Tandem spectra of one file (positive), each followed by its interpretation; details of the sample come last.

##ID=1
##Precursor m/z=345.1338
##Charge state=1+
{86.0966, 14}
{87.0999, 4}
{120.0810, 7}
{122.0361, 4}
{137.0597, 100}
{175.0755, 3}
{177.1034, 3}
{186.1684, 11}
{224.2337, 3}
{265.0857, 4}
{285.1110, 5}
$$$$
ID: Fragments with one fitting formula: 120.0810 C8H10N+, 86.0966 C5H12N+. RT 2.3 min.

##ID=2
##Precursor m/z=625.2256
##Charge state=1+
{202.0616, 3}
{205.0473, 100} [C9H10NaO4+]
{415.1391, 5} [C22H23O8+]
{429.1523, 15}
{625.2249, 100} [C31H38NaO12+ (precursor)]
$$$$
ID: Tentative composition C31H38NaO12+. Confidence 0.67. RT 2.7 min.

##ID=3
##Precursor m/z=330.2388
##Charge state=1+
{84.0809, 13} [C5H10N+]
{86.0966, 13} [C5H12N+]
{116.1070, 68} [C6H14NO+]
{121.0284, 30} [C7H5O2+]
{123.1165, 8} [C9H15+]
{125.8895, 6}
{130.0861, 10} [C6H12NO2+]
{157.0143, 7}
{171.1492, 100} [C9H19N2O+]
{199.1441, 51} [C10H19N2O2+]
{200.9853, 39}
$$$$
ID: Tentative composition C16H32N3O4+. Confidence 0.70. RT 2.1 min.
Chance of each structure for C16H31N3O4 [M+H]+: Val-Val-Ile, CCC(C)C(NC(=O)C(NC(=O)C(N)C(C)C)C(C)C)C(=O)O 6%; Val-Val-Leu, CC(C)CC(NC(=O)C(NC(=O)C(N)C(C)C)C(C)C)C(=O)O 4%; CCC(NC(=O)C(N)C(C)CC)C(=O)NC(CC(C)C)C(=O)O (in silico) 4%; other 86%

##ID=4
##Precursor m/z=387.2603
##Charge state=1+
{81.0700, 7} [C6H9+]
{85.0285, 5} [C4H5O2+]
{86.0965, 20} [C5H12N+]
{93.0700, 4} [C7H9+]
{95.0856, 5} [C7H11+]
{97.0649, 5} [C6H9O+]
{105.0700, 8} [C8H9+]
{107.0853, 4}
{109.0647, 7} [C7H9O+]
{111.0801, 4}
{119.0857, 8} [C9H11+]
{121.1011, 10} [C9H13+]
{123.0440, 13} [C7H7O2+]
{123.0804, 4} [C8H11O+]
{129.1024, 4} [C6H13N2O+]
{133.0648, 7} [C9H9O+]
{133.1011, 45} [C10H13+]
{137.0600, 6} [C8H9O2+]
{137.0961, 24} [C9H13O+]
{139.1117, 32} [C9H15O+]
{147.0806, 4}
{147.1167, 21} [C11H15+]
{151.0753, 5} [C9H11O2+]
{156.0933, 5}
{157.1333, 5} [C8H17N2O+]
{159.1169, 5} [C12H15+]
{161.1326, 15} [C12H17+]
{163.1119, 9} [C11H15O+]
{171.1167, 17} [C13H15+]
{174.1040, 7}
{185.1284, 6} [C9H17N2O2+]
{189.1273, 52} [C13H17O+]
{203.1392, 6} [C9H19N2O3+]
{207.1380, 100} [C13H19O2+]
{225.1487, 30} [C13H21O3+]
{309.0863, 9}
$$$$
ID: Tentative composition C18H35N4O5+. The call may need more than this one scan. Confidence 0.57. RT 2.3 min.

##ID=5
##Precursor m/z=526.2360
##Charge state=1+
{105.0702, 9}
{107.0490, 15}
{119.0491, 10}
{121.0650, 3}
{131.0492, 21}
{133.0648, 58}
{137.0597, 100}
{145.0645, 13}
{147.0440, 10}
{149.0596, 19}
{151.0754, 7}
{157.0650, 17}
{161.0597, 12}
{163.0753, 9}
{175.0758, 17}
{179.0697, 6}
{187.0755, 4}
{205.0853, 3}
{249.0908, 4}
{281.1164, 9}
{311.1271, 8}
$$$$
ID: Fragments with one fitting formula: 105.0702 C8H9+. Formula candidates: C29H37NO6P+ (100% of fragment height). RT 2.2 min.

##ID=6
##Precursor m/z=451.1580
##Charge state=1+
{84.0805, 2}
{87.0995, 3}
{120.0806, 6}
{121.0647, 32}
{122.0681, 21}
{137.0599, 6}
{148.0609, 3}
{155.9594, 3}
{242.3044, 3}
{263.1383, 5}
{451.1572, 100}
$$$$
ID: Fragments with one fitting formula: 120.0806 C8H10N+, 84.0805 C5H10N+. Commonly read as 120.0806 (phenylalanine immonium), though other structures fit. Formula candidates: C17H27N2O12+ (80% of fragment height). RT 2.0 min.

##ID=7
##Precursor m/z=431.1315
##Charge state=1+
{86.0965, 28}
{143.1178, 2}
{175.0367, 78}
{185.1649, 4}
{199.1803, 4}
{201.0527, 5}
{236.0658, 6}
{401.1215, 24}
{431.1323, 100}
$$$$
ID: Mass differences fit CH2O to 401.1215. Fragments with one fitting formula: 86.0965 C5H12N+. Commonly read as 86.0965 (leucine or isoleucine immonium), though other structures fit. RT 1.9 min.

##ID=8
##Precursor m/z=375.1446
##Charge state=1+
{91.0544, 29} [C7H7+]
{105.0337, 20} [C7H5O+]
{105.0702, 6} [C8H9+]
{109.0651, 9} [C7H9O+]
{119.0493, 100} [C8H7O+]
{121.0653, 6} [C8H9O+]
{124.0522, 6}
{133.0648, 3}
{137.0601, 17} [C8H9O2+]
{147.0442, 30} [C9H7O2+]
{151.0392, 73} [C8H7O3+]
{151.0755, 78} [C9H11O2+]
{153.0549, 8} [C8H9O3+]
{161.0598, 10} [C10H9O2+]
{165.0549, 7} [C9H9O3+]
{177.0547, 6} [C10H9O3+]
{178.0624, 36} [C10H10O3+•]
{179.0705, 32} [C10H11O3+]
{180.0784, 8}
{187.0753, 8} [C12H11O2+]
{195.0656, 8} [C10H11O4+]
{196.0732, 17} [C10H12O4+•]
$$$$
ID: Ion C20H23O7+, likely [M+H]+ of C20H22O7; structure open. Confidence 0.88. RT 2.9 min.

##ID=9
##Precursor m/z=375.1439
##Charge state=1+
{91.0543, 29} [C7H7+]
{105.0337, 20} [C7H5O+]
{109.0649, 11} [C7H9O+]
{119.0492, 98} [C8H7O+]
{124.0523, 4}
{125.0596, 4} [C7H9O2+]
{133.0650, 4} [C9H9O+]
{135.0800, 3}
{137.0598, 22} [C8H9O2+]
{147.0440, 28} [C9H7O2+]
{150.0681, 3}
{151.0392, 66} [C8H7O3+]
{151.0757, 69} [C9H11O2+]
{153.0549, 9} [C8H9O3+]
{161.0601, 14} [C10H9O2+]
{165.0546, 5} [C9H9O3+]
{175.0756, 4}
{178.0627, 42} [C10H10O3+•]
{179.0701, 24} [C10H11O3+]
{180.0782, 3}
{187.0755, 5} [C12H11O2+]
{195.0656, 4}
{196.0736, 17} [C10H12O4+•]
{260.0600, 5}
{278.0701, 31}
{280.0860, 3}
{288.0508, 3}
{296.0809, 5}
{306.0649, 53}
{324.0757, 100}
{342.0862, 5}
$$$$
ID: Ion C20H23O7+, likely [M+H]+ of C20H22O7; structure open. Confidence 0.84. RT 2.5 min.

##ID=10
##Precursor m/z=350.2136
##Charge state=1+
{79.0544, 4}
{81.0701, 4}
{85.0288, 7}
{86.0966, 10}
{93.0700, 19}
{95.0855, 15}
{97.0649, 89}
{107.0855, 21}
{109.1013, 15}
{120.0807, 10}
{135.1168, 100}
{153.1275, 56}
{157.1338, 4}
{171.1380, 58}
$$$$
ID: Fragments with one fitting formula: 153.1275 C10H17O+, 135.1168 C10H15+, 120.0807 C8H10N+, 109.1013 C8H13+, 107.0855 C8H11+, 95.0855 C7H11+, 93.0700 C7H9+, 86.0966 C5H12N+, 85.0288 C4H5O2+. Formula candidates: C23H28NO2+ (92% of fragment height). RT 2.4 min.

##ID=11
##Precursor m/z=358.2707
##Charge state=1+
{86.0966, 100} [C5H12N+]
{199.1806, 44} [C11H23N2O+]
{227.1757, 22} [C12H23N2O2+]
{245.1865, 11} [C12H25N2O3+]
$$$$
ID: Ion C18H36N3O4+, likely [M+H]+ of C18H35N3O4; structure open. Confidence 0.99. RT 2.6 min.
Chance of each structure for C18H35N3O4 [M+H]+: Leu-leu-leu, CC(C)CC(N)C(=O)NC(CC(C)C)C(=O)NC(CC(C)C)C(=O)O 15%; Ile-Ile-Ile, CCC(C)C(N)C(=O)NC(C(=O)NC(C(=O)O)C(C)CC)C(C)CC 4%; other 81%

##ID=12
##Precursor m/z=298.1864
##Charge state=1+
{85.0286, 19} [C4H5O2+]
{88.0394, 21}
{114.1141, 4}
{119.1067, 100} [C6H15O2+]
{121.1010, 5} [C9H13+]
{125.0599, 6} [C7H9O2+]
{127.0389, 8} [C6H7O3+]
{143.0704, 35} [C7H11O3+]
{149.0960, 9} [C10H13O+]
{156.0772, 43}
{165.0548, 83}
{166.0862, 34} [C9H12NO2+]
{194.0816, 44}
{194.1543, 6}
{212.0919, 75}
{230.1022, 33}
{257.1177, 5}
$$$$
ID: The ion is C12H28NO7+. A better scan would help confirm this. Confidence 0.97. RT 2.0 min.

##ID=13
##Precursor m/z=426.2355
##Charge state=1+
{85.0285, 100} [C4H5O2+]
{86.0964, 5}
{97.0285, 70} [C5H5O2+]
{97.1011, 40} [C7H13+]
{99.0438, 5} [C5H7O2+]
{115.0390, 27} [C5H7O3+]
{120.0809, 7}
{125.0962, 7} [C8H13O+]
{127.0389, 63} [C6H7O3+]
{133.0495, 28} [C5H9O4+]
{143.1066, 35} [C8H15O2+]
{145.0495, 92} [C6H9O4+]
{163.0599, 18} [C6H11O5+]
{223.0606, 6} [C11H11O5+]
{229.1433, 21} [C12H21O4+]
{259.0809, 10}
{322.0071, 5}
$$$$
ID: Ion C18H36NO10+, likely [M+NH4]+ of C18H32O10; structure open. Confidence 0.87. RT 2.4 min.

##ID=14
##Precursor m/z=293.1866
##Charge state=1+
{86.0966, 91} [C5H12N+]
{120.0809, 100} [C8H10N+]
{146.1175, 14} [C7H16NO2+]
{180.1022, 94} [C10H14NO2+]
{229.0751, 10}
{293.1842, 6} [C16H25N2O3+ (precursor)]
$$$$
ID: Likely COC(=O)C(Cc1ccccc1)NC(=O)C(N)CC(C)C or a close isomer (C16H24N2O3, [M+H]+). Class: Carboxylic acids and derivatives. Confidence 0.70. RT 2.8 min.
Chance of each structure for C16H24N2O3 [M+H]+: COC(=O)C(Cc1ccccc1)NC(=O)C(N)CC(C)C 70%; other 30%

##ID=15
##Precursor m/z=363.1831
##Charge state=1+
{131.0493, 5} [C9H7O+]
{133.0647, 16} [C9H9O+]
{135.0807, 5} [C9H11O+]
{137.0598, 100} [C8H9O2+]
{139.0391, 4} [C7H7O3+]
{145.0642, 3}
{151.0749, 5} [C9H11O2+]
{163.0755, 43} [C10H11O2+]
{189.0654, 3}
{189.0912, 4} [C12H13O2+]
{245.0924, 21}
$$$$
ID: [M+H]+ of C20H26O6; best candidate, uncertain: Secoisolariciresinol, COc1cc(CC(CO)C(CO)Cc2ccc(O)c(OC)c2)ccc1O. Confidence 0.61. RT 2.6 min.
Chance of each structure for C20H26O6 [M+H]+: Secoisolariciresinol, COc1cc(CC(CO)C(CO)Cc2ccc(O)c(OC)c2)ccc1O 61%; Tetrahydrodehydrodiconiferyl alcohol, COc1cc(CC(CO)c2cc(CCCO)cc(OC)c2O)ccc1O 3%; other 36%

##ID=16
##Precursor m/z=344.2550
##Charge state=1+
{86.0965, 100} [C5H12N+]
{185.1648, 72} [C10H21N2O+]
{199.1803, 6} [C11H23N2O+]
{213.1598, 29} [C11H21N2O2+]
{245.1856, 11} [C12H25N2O3+ loss of C5H9NO]
$$$$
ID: Tentatively Val-Leu-Ile, CCC(C)C(NC(=O)C(CC(C)C)NC(=O)C(N)C(C)C)C(=O)O or a related isomer (C17H33N3O4, [M+H]+). Confidence 0.51. RT 2.4 min.

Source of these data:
Organism or sample type: Cucumis melo
Acquired on: Q Exactive
Material: stem 5
Treatment: uninoculated control
Data set: bacterized plants
Tags: Bacterized plants
